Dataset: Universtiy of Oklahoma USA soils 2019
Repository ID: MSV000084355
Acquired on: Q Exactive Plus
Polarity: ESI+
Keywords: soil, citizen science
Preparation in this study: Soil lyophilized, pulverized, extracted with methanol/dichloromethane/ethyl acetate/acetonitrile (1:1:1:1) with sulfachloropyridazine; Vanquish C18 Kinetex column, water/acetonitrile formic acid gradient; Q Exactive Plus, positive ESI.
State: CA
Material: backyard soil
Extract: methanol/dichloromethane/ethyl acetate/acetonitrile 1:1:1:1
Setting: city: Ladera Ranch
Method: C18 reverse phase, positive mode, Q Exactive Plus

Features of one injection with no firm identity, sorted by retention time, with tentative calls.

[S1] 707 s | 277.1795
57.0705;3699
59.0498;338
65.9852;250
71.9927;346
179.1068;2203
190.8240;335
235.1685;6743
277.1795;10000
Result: Ion formula C17H25O3+; adduct and structure open.

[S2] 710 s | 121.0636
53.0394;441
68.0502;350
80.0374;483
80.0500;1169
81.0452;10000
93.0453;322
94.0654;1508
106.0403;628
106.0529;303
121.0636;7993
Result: By mass alone: 106.0403 C5H4N3+, 81.0452 C4H5N2+, 80.0500 C5H6N+. No confident formula. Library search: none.

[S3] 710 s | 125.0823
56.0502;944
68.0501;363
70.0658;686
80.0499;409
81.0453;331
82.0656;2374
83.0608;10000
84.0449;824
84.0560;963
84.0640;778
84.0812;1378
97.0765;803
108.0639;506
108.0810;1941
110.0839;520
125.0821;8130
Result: Formula candidates: C5H9N4+ (63% of fragment height). Top candidate: [M+H]+ of C5H8N4. Assuming C5H9N4+: assigned ions: 84.0560 C3H6N3+, 83.0608 C4H7N2+, 70.0658 C4H8N+, 56.0502 C3H6N+. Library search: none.

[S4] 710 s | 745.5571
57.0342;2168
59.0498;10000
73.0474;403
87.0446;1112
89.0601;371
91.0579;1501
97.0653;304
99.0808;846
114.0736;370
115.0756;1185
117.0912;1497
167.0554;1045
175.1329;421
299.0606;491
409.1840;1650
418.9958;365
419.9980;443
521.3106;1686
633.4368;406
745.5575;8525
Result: By mass alone: 117.0912 C6H13O2+, 115.0756 C6H11O2+, 99.0808 C6H11O+, 87.0446 C4H7O2+, 59.0498 C3H7O+, 57.0342 C3H5O+. No confident formula. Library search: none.

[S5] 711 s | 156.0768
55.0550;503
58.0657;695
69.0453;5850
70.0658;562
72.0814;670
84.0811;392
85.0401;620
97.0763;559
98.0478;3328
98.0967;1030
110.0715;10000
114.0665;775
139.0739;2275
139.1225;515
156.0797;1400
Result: Likely histidine, NC(Cc1c[nH]cn1)C(=O)O (C6H9N3O2, [M+H]+). Estimated probability 0.76.
Candidates for C6H9N3O2 [M+H]+, with the chance of each: histidine, NC(Cc1c[nH]cn1)C(=O)O (0.76); not listed (0.24)
Peaks: 55.0550 C4H7+; 58.0657 C3H8N+ loss of C3H2N2O2; 69.0453 C3H5N2+ loss of C3H5NO2; 70.0658 C4H8N+ loss of C2H2N2O2; 72.0814 C4H10N+ loss of C2N2O2; 85.0401 C3H5N2O+ loss of C3H5NO; 97.0763 C5H9N2+ loss of CHNO2; 110.0715 C5H8N3+ histidine immonium; 114.0665 C4H8N3O+ loss of C2H2O; 139.0739 C6H9N3O+•

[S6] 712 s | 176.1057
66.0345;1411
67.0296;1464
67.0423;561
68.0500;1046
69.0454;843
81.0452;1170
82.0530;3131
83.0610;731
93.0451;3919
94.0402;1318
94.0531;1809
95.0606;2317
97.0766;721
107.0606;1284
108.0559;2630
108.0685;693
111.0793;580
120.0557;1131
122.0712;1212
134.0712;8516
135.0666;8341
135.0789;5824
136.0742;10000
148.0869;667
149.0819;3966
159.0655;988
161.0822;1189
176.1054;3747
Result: By mass alone: 161.0822 C8H9N4+, 148.0869 C8H10N3+, 135.0666 C6H7N4+, 134.0712 C7H8N3+, 122.0712 C6H8N3+, 120.0557 C6H6N3+, 108.0559 C5H6N3+, 107.0606 C6H7N2+, 97.0766 C5H9N2+, 68.0500 C4H6N+, 66.0345 C4H4N+. No confident formula. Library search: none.

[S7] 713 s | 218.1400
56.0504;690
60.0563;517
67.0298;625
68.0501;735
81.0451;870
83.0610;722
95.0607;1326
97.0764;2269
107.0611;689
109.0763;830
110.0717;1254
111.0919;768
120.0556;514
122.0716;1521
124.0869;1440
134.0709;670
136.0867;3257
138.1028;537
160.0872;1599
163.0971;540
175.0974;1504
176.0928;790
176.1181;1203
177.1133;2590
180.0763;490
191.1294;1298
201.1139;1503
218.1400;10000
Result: Ion formula C11H16N5+; adduct and structure open. This scan alone may not settle the call. Estimated probability 0.96.
Peaks: 56.0504 C3H6N+; 67.0298 C3H3N2+; 68.0501 C4H6N+; 81.0451 C4H5N2+; 83.0610 C4H7N2+; 95.0607 C5H7N2+; 97.0764 C5H9N2+; 107.0611 C6H7N2+; 109.0763 C6H9N2+; 110.0717 C5H8N3+; 111.0919 C6H11N2+; 120.0556 C6H6N3+ loss of C5H10N2; 122.0716 C6H8N3+ loss of C5H8N2; 124.0869 C6H10N3+ loss of C5H6N2; 134.0709 C7H8N3+ loss of C4H8N2; 136.0867 C7H10N3+ loss of C4H6N2; 138.1028 C7H12N3+ loss of C4H4N2; 160.0872 C9H10N3+ loss of C2H6N2; 163.0971 C8H11N4+ loss of C3H5N; 175.0974 C9H11N4+ loss of C2H5N; 176.0928 C8H10N5+ loss of C3H6; 176.1181 C10H14N3+ loss of CH2N2; 191.1294 C10H15N4+ loss of HCN; 201.1139 C11H13N4+ loss of NH3; 218.1400 precursor

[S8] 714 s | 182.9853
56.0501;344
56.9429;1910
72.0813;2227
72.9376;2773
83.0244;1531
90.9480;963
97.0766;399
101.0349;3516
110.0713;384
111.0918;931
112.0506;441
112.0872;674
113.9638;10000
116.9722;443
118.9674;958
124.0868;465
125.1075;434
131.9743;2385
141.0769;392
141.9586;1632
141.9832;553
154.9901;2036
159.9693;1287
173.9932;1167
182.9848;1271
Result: Likely iron adduct ion: FeC5H7N2O2+. Estimated probability 0.89.

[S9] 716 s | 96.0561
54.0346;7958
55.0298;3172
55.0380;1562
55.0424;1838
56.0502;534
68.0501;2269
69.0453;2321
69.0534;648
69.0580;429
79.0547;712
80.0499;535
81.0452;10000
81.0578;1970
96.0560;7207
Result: Best ion formula, uncertain: C4H6N3+.

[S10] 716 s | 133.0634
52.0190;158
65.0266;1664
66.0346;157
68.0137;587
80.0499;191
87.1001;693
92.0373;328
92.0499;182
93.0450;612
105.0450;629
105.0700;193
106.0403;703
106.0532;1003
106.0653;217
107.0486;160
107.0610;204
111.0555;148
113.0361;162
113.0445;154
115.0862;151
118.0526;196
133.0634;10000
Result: Precursor loses HCN to 106.0532. By mass alone: 106.0403 C5H4N3+, 105.0700 C8H9+, 105.0450 C6H5N2+, 93.0450 C5H5N2+, 92.0499 C6H6N+, 80.0499 C5H6N+. No confident formula. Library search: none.

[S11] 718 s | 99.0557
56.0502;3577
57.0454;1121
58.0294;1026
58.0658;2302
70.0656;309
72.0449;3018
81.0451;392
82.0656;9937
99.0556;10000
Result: C4H7N2O+; most likely C4H6N2O as [M+H]+. No structure assigned.

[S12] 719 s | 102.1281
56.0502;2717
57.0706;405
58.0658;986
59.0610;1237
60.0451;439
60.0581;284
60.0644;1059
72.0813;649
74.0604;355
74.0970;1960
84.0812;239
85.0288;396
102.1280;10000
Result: Ion formula C6H16N+; adduct and structure open.

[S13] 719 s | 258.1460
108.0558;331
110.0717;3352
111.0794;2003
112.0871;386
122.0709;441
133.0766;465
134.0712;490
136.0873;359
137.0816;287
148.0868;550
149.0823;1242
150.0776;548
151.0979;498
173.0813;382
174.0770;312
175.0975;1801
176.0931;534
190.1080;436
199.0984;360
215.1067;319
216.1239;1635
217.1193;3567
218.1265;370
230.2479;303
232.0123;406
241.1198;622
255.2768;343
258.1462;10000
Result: Best ion formula, uncertain: C12H16N7+. This scan alone may not settle the call. Estimated probability 0.72.
Peaks: 108.0558 C5H6N3+; 110.0717 C5H8N3+; 112.0871 C5H10N3+; 122.0709 C6H8N3+; 133.0766 C8H9N2+; 134.0712 C7H8N3+; 136.0873 C7H10N3+; 137.0816 C6H9N4+; 148.0868 C8H10N3+; 149.0823 C7H9N4+; 150.0776 C6H8N5+; 151.0979 C7H11N4+; 174.0770 C8H8N5+ loss of C4H8N2; 175.0975 C9H11N4+ loss of C3H5N3; 176.0931 C8H10N5+ loss of C4H6N2; 190.1080 C9H12N5+ loss of C3H4N2; 199.0984 C11H11N4+ loss of CH5N3; 216.1239 C11H14N5+ loss of CH2N2; 217.1193 C10H13N6+ loss of C2H3N; 241.1198 C12H13N6+ loss of NH3; 258.1462 precursor

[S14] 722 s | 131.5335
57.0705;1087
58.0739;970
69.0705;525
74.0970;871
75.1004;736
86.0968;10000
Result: No confident formula. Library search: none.

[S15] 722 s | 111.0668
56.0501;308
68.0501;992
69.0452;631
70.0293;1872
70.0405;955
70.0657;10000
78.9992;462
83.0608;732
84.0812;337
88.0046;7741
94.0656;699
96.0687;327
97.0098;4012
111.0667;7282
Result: Best ion formula, uncertain: C4H7N4+. Possibly formed in the source.

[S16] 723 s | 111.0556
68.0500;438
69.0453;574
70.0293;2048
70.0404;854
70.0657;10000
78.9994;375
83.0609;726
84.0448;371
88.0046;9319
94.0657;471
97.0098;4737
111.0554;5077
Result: Best ion formula, uncertain: C5H7N2O+. Possibly formed in the source.

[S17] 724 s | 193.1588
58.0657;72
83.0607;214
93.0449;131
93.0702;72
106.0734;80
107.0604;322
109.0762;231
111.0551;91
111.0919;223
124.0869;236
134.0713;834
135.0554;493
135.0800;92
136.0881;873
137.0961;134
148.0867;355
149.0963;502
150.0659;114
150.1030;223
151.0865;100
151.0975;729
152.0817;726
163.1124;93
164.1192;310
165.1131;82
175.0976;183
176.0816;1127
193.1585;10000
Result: Precursor loses C4H8 to 137.0961. By mass alone: 163.1124 C11H15O+, 150.1030 C8H12N3+, 149.0963 C10H13O+, 137.0961 C9H13O+, 124.0869 C6H10N3+, 93.0702 C7H9+. No confident formula. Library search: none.

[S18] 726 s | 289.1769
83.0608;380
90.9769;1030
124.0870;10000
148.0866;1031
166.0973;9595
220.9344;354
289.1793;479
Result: C14H21N6O+; most likely C14H20N6O as [M+H]+. No structure assigned. This scan alone may not settle the call. Estimated probability 0.81.
Peaks: 124.0870 C6H10N3+; 148.0866 C8H10N3+; 166.0973 C8H12N3O+; 289.1793 precursor

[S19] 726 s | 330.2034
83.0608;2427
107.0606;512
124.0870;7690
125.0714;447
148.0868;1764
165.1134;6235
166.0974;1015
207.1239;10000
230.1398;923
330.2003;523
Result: Best ion formula, uncertain: C16H24N7O+. Another ion of the same compound would help confirm this. Estimated probability 0.59.
Peaks: 83.0608 C4H7N2+; 107.0606 C6H7N2+; 124.0870 C6H10N3+; 125.0714 C6H9N2O+; 148.0868 C8H10N3+; 165.1134 C8H13N4+; 166.0974 C8H12N3O+; 207.1239 C10H15N4O+; 230.1398 C12H16N5+; 330.2003 precursor
